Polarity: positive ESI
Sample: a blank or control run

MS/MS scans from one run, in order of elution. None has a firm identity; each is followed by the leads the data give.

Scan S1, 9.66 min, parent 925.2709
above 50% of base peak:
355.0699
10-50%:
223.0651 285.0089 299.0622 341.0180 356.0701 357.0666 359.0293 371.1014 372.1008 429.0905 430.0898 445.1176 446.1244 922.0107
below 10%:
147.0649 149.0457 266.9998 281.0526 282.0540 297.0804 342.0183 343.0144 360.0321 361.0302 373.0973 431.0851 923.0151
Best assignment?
Reads as siloxane background ion.

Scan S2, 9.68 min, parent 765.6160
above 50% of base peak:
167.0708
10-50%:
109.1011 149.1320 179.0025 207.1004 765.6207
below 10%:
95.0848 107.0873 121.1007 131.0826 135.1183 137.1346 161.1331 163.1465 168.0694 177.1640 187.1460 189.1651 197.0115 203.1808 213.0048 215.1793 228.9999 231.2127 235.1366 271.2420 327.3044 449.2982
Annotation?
No annotation.

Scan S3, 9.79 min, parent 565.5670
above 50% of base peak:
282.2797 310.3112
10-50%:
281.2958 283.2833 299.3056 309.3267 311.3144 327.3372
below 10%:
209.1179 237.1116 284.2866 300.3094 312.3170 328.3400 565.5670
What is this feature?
Likely N-[2-(hexadecanoylamino)ethyl]octadecanamide, CCCCCCCCCCCCCCCCCC(=O)NCCNC(=O)CCCCCCCCCCCCCCC or a close isomer (C36H72N2O2, [M+H]+).
Candidates for C36H72N2O2 [M+H]+, with the chance of each: N-[2-(hexadecanoylamino)ethyl]octadecanamide, CCCCCCCCCCCCCCCCCC(=O)NCCNC(=O)CCCCCCCCCCCCCCC (0.73); something else (0.27)
Annotated peaks: m/z 281.2958 C18H37N2+; m/z 282.2797 C18H36NO+; m/z 299.3056 C18H39N2O+; m/z 309.3267 C20H41N2+; m/z 310.3112 C20H40NO+; m/z 327.3372 C20H43N2O+; m/z 565.5670 C36H73N2O2+ (precursor)

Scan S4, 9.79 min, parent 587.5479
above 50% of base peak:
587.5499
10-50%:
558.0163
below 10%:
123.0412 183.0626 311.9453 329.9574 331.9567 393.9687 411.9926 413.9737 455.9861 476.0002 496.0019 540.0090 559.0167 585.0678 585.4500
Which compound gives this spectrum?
Ion formula C36H72N2NaO2+; adduct and structure open. Another ion of the same compound would help confirm this.

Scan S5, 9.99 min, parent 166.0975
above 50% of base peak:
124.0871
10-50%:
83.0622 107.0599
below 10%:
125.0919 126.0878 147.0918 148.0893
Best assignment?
C8H12N3O+; most likely C8H11N3O as [M+H]+. No structure assigned. A better scan would help confirm this.
Annotated peaks: m/z 107.0599 C6H7N2+ (loss of C2H5NO); m/z 124.0871 C6H10N3+ (loss of C2H2O)

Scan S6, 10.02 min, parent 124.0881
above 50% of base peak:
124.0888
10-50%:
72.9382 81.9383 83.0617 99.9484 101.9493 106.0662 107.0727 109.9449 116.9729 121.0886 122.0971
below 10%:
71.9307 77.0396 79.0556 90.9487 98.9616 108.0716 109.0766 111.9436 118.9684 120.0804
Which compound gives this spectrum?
No annotation.
